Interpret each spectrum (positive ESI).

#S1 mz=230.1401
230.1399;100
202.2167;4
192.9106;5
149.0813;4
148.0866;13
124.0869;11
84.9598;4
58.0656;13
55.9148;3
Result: Composition C12H16N5+; not identified further. A better scan would help confirm this. (p = 0.93). RT = 5.5 min.
Peaks:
  m/z 230.1399 C12H16N5+ (precursor)
  m/z 149.0813 C7H9N4+ (C5H7N lost)
  m/z 148.0866 C8H10N3+ (C4H6N2 lost)
  m/z 124.0869 C6H10N3+ (C6H6N2 lost)
  m/z 58.0656 C3H8N+ (C9H8N4 lost)

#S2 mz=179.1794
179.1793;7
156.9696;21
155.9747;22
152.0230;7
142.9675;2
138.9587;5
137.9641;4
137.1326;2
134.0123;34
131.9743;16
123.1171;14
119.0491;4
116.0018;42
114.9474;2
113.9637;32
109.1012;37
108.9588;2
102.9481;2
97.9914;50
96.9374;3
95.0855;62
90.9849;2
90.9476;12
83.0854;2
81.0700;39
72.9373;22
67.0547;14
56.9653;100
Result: Composition C13H23+; not identified further. A better scan would help confirm this. Some main peaks are unassigned, so the spectrum may be mixed. RT = 5.5 min

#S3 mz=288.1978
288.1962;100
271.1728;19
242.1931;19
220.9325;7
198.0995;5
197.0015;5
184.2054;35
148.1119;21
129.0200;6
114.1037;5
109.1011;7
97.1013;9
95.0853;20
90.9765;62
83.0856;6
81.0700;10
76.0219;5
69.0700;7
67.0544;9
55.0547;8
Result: Neutral losses: CH2O2 to 242.1931. By mass alone: 109.1011 C8H13+, 97.1013 C7H13+, 95.0853 C7H11+, 83.0856 C6H11+, 81.0700 C6H9+, 69.0700 C5H9+, 67.0544 C5H7+, 55.0547 C4H7+. RT = 5.5 min

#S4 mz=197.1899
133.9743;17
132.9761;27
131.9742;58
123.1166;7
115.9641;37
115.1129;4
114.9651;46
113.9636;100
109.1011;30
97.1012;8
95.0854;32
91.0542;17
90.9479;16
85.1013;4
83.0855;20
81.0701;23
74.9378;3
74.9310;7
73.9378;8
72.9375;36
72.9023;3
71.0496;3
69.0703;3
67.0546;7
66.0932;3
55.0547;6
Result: Composition C13H25O+; not identified further. Another ion of the same compound would help confirm this. Some main peaks are unassigned, so the spectrum may be mixed. RT = 5.5 min

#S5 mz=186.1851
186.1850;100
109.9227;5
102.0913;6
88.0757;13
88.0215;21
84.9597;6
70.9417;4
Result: Ion C11H24NO+, likely [M+H]+ of C11H23NO; structure open. RT = 5.5 min

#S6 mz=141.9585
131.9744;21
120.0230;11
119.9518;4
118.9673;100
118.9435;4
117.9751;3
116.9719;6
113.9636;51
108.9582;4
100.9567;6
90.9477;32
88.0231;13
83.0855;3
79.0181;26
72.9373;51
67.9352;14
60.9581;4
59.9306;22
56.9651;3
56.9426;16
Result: Likely inorganic or metal-containing ion. (p = 0.80). RT = 5.5 min

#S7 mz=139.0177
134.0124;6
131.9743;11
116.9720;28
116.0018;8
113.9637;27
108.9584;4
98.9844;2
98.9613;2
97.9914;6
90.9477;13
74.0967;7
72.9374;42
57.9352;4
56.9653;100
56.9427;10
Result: Likely inorganic or metal-containing ion. (p = 0.80). RT = 5.6 min

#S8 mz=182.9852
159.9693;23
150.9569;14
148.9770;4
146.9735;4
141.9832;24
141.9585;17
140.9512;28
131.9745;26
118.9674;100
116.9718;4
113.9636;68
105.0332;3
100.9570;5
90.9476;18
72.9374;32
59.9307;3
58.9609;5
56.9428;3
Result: Likely inorganic or metal-containing ion. (p = 0.80). RT = 5.6 min

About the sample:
Source: Homo sapiens
Acquired on: Q Exactive
Material: blood plasma
Sampling clock time: 5:20
Extract: methanol-water (4:1)
Method: C18 positive mode Q Exactive
Time: Visit1
Clinical group: sleep deprivation
Project: ONR Primary - Human-Plasma
